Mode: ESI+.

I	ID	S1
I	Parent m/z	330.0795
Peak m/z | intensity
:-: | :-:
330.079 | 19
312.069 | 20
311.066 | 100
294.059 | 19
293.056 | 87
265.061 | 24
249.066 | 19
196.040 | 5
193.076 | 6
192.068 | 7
Likely formula C16H12N2O6 ([M+H]+, ion C16H13N2O6+). The selected precursor is its M+1 isotope peak. It comes off at 1.8 min.

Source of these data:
Sample origin: Homo sapiens
MS platform: maXis
Study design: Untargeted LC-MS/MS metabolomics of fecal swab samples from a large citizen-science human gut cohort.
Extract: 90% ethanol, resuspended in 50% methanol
Clinical group: unhealthy (not otherwise specified)
Material: feces
Data set: AmericanGut3K dataset
Repository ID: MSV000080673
